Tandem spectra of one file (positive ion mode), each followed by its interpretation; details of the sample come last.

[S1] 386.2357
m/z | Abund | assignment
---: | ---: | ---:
81.070 | 76 | C6H9+
93.070 | 68 | C7H9+
95.085 | 122 | C7H11+
105.071 | 36 | 
107.085 | 106 | C8H11+
108.011 | 60 | C2H6NO2S+
109.102 | 140 | C8H13+
119.085 | 39 | 
121.100 | 82 | C9H13+
123.115 | 54 | 
126.021 | 999 | C2H8NO3S+
127.027 | 33 | 
131.086 | 76 | C10H11+
133.101 | 57 | C10H13+
135.115 | 111 | 
137.129 | 32 | 
145.102 | 80 | 
147.114 | 61 | 
149.132 | 100 | C11H17+
159.117 | 69 | C12H15+
163.151 | 39 | 
173.133 | 70 | 
187.147 | 59 | C14H19+ (C6H17NO4S lost)
201.161 | 40 | 
243.209 | 57 | C18H27+ (C2H9NO4S lost)
261.220 | 350 | C18H29O+ (C2H7NO3S lost)
262.224 | 66 | 
386.234 | 37 | C20H36NO4S+ (precursor)
ID: Tentatively the lipid FA 18:3 amide of taurine (C20H35NO4S, [M+H]+). Retention 6.5 min.

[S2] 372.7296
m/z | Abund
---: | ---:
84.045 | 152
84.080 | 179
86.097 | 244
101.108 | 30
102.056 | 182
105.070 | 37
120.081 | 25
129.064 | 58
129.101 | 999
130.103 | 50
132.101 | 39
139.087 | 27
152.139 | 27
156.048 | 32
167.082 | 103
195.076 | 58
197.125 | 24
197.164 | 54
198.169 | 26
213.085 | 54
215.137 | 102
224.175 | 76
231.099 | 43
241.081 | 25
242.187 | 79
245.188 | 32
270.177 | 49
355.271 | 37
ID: Low-mass fragments fit 86.097 C5H12N+, 84.080 C5H10N+. Commonly read as 86.097 (leucine or isoleucine immonium), 84.080 (lysine or pipecolate immonium), though other structures fit. Retention 3.9 min.

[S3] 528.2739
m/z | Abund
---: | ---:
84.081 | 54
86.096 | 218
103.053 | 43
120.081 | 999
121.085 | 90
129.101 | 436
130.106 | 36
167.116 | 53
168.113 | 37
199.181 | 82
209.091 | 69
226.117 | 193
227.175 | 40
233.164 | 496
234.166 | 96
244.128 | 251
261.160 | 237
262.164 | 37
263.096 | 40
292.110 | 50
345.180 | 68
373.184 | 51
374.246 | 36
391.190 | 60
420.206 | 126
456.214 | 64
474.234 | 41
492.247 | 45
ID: Low-mass fragments fit 120.081 C8H10N+, 86.096 C5H12N+. Commonly read as 120.081 (phenylalanine immonium), 86.096 (leucine or isoleucine immonium), though other structures fit. Retention 4.2 min.

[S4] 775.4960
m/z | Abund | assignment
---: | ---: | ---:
95.088 | 21 | 
109.101 | 43 | C8H13+
121.099 | 21 | 
126.022 | 999 | C2H8NO3S+
127.024 | 37 | 
128.017 | 43 | 
149.132 | 54 | C11H17+
151.147 | 20 | 
245.226 | 83 | C18H29+
246.229 | 48 | 
263.238 | 204 | 
264.241 | 42 | 
388.253 | 280 | C23H36N2OS+•
389.251 | 44 | 
390.250 | 36 | 
432.219 | 50 | 
ID: Probably FA 18:2 amide of taurine, C20H37NO4S, as [2M+H]+. Another ion of the same compound would help confirm this. Retention 6.8 min.

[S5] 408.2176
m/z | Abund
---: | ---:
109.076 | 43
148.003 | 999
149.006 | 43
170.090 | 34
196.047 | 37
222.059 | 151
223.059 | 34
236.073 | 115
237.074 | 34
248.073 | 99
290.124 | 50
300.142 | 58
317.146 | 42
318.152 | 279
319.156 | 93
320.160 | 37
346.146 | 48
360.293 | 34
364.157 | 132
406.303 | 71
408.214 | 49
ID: Tentatively the lipid FA 18:3 amide of taurine (C20H35NO4S, [M+Na]+). Another ion of the same compound would help confirm this. Retention 6.5 min.

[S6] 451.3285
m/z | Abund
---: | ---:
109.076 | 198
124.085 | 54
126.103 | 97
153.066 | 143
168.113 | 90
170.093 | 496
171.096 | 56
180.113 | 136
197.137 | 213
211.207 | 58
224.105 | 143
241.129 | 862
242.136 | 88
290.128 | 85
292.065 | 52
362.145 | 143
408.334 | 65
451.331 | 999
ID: Tentative formulas, best first: C24H43N4O4+ (64% of fragment height). Low-mass fragments fit 168.113 C8H14N3O+, 153.066 C7H9N2O2+, 109.076 C6H9N2+. Retention 6.1 min.

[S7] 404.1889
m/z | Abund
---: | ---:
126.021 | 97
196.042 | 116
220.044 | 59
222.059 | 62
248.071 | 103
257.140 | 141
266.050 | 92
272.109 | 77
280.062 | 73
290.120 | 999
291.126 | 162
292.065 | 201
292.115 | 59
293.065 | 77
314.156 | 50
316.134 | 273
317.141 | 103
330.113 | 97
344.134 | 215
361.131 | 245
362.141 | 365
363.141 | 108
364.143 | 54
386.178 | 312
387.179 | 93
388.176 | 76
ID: Neutral losses: H2O to 386.178, C3H6 to 362.141. Retention 6.9 min.

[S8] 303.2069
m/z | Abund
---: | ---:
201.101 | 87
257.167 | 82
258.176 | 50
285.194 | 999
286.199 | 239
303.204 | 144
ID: Likely formula C18H26N2O2 ([M+H]+, ion C18H27N2O2+). Retention 5.5 min.

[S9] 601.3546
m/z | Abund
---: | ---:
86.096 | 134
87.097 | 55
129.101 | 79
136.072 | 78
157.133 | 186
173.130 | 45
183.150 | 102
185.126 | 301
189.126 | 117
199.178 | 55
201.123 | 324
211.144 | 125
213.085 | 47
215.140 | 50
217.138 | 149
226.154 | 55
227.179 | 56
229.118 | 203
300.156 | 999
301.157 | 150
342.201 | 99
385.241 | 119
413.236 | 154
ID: Low-mass fragments fit 157.133 C8H17N2O+, 86.096 C5H12N+. Retention 4.0 min.

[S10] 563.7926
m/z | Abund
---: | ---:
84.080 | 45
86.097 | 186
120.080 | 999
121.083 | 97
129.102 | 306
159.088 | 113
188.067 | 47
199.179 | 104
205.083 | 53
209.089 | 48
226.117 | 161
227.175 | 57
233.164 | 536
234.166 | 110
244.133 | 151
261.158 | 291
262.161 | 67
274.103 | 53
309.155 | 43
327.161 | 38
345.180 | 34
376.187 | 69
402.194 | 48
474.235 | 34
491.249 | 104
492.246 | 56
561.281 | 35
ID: Low-mass fragments fit 129.102 C6H13N2O+, 120.080 C8H10N+, 86.097 C5H12N+. Commonly read as 120.080 (phenylalanine immonium), 86.097 (leucine or isoleucine immonium), though other structures fit. Retention 4.2 min.

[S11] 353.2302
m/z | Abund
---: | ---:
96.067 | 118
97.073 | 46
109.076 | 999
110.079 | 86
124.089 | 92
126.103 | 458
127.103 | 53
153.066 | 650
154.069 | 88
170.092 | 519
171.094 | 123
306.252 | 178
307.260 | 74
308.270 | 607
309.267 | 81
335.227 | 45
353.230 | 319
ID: Low-mass fragments fit 170.092 C7H12N3O2+, 153.066 C7H9N2O2+, 109.076 C6H9N2+. Retention 5.5 min.

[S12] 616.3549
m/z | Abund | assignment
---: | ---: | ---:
86.096 | 173 | C5H12N+
129.103 | 182 | C6H13N2O+
148.060 | 55 | C5H10NO4+
183.145 | 31 | 
199.180 | 176 | C11H23N2O+
200.180 | 35 | 
215.139 | 390 | C10H19N2O3+
216.141 | 56 | 
227.175 | 176 | C12H23N2O2+
243.134 | 999 | C11H19N2O4+
244.136 | 141 | 
261.145 | 182 | C11H21N2O5+
331.956 | 29 | 
356.216 | 464 | C17H30N3O5+
357.222 | 64 | 
373.280 | 62 | C18H37N4O4+
374.237 | 35 | 
393.970 | 33 | 
441.304 | 34 | 
466.300 | 40 | 
469.298 | 51 | 
475.994 | 32 | 
477.995 | 58 | 
484.309 | 49 | 
540.003 | 92 | 
613.341 | 124 | 
614.344 | 36 | 
616.354 | 37 | C28H50N5O10+ (precursor)
ID: Best ion formula, uncertain: C28H50N5O10+. Retention 3.9 min.

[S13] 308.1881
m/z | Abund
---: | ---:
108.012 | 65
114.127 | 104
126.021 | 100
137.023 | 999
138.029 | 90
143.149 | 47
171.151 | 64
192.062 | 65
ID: Low-mass fragments fit 114.127 C7H16N+. Retention 5.7 min.

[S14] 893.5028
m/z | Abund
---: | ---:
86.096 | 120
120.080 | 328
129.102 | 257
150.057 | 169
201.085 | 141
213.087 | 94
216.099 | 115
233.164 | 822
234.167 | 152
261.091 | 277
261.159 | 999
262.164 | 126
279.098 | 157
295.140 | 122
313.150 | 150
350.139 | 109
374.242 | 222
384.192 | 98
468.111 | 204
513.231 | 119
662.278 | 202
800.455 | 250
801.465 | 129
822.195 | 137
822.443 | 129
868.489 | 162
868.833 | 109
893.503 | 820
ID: Low-mass fragments fit 129.102 C6H13N2O+, 120.080 C8H10N+, 86.096 C5H12N+. Commonly read as 120.080 (phenylalanine immonium), though other structures fit. Retention 5.1 min.

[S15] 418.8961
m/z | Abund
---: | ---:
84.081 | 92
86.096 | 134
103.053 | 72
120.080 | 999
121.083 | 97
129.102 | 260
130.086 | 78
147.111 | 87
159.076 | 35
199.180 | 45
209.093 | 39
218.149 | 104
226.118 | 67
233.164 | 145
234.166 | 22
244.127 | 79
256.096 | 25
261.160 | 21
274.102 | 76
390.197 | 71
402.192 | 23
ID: Low-mass fragments fit 130.086 C6H12NO2+, 129.102 C6H13N2O+, 120.080 C8H10N+, 86.096 C5H12N+, 84.081 C5H10N+. Commonly read as 120.080 (phenylalanine immonium), though other structures fit. Retention 4.0 min.

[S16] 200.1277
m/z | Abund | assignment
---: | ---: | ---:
72.083 | 24 | 
82.065 | 32 | 
84.045 | 90 | C4H6NO+ (C6H12O2 lost)
85.063 | 29 | 
95.085 | 223 | C7H11+ (C3H7NO3 lost)
96.081 | 152 | C6H10N+ (C4H8O3 lost)
97.063 | 21 | 
100.075 | 48 | C5H10NO+ (C5H8O2 lost)
109.100 | 22 | 
110.061 | 45 | C6H8NO+ (C4H10O2 lost)
111.103 | 24 | 
112.075 | 35 | 
112.112 | 727 | C7H14N+ (C3H4O3 lost)
113.115 | 23 | 
119.084 | 24 | 
120.080 | 24 | 
121.088 | 96 | 
136.111 | 386 | C9H14N+ (CH2O2 + H2O lost)
137.115 | 53 | 
140.105 | 60 | 
154.122 | 999 | C9H16NO+ (CH2O2 lost)
155.126 | 120 | 
158.117 | 144 | C8H16NO2+ (C2H2O lost)
ID: Likely formula C10H17NO3 ([M+H]+, ion C10H18NO3+). Likely class: Carboxylic acids and derivatives. Retention 4.1 min.
Ranked candidates for C10H17NO3 [M+H]+: 3-methyl-2-[[(Z)-4-oxopent-2-en-2-yl]amino]butanoic acid, CC(=O)C=C(C)NC(C(=O)O)C(C)C, p=45%; not listed, p=55%

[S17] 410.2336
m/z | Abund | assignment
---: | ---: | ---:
96.067 | 40 | 
109.076 | 145 | 
126.102 | 98 | 
148.004 | 999 | C2H7NNaO3S+
149.006 | 24 | 
150.000 | 52 | C7H4NOS+
153.065 | 131 | 
170.092 | 138 | 
306.280 | 23 | 
362.319 | 39 | 
364.333 | 191 | 
365.333 | 29 | 
408.322 | 373 | 
410.233 | 57 | C20H37NNaO4S+ (precursor)
ID: Tentatively the lipid FA 18:2 amide of taurine (C20H37NO4S, [M+Na]+). Retention 6.8 min.

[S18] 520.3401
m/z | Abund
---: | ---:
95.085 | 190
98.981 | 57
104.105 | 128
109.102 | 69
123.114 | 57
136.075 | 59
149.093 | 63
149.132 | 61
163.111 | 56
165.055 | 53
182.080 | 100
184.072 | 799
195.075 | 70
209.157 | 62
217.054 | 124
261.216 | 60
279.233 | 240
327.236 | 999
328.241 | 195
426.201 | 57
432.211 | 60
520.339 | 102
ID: Ion formula C26H51NO7P+; adduct and structure open. This scan alone may not settle the call. Retention 6.8 min.

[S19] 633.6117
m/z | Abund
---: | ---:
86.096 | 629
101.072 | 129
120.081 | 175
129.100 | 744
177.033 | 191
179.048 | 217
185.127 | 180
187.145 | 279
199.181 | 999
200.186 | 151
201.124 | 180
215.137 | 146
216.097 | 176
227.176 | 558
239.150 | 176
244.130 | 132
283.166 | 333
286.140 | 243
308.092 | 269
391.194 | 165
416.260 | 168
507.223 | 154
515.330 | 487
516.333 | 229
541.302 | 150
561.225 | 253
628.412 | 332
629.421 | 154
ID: Low-mass fragments fit 120.081 C8H10N+, 86.096 C5H12N+. Commonly read as 120.081 (phenylalanine immonium), 86.096 (leucine or isoleucine immonium), though other structures fit. Retention 4.9 min.

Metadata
Source given for the study: food metagenome
Acquired on: maXis
Run details: extract: ethanol-water (19:1); method: C18 RP-UHPLC, positive ESI, maXis Impact; material: ground meat; strain: Kroger brand
Data set: Sytem wide MS class 2018 Food group 1 meat
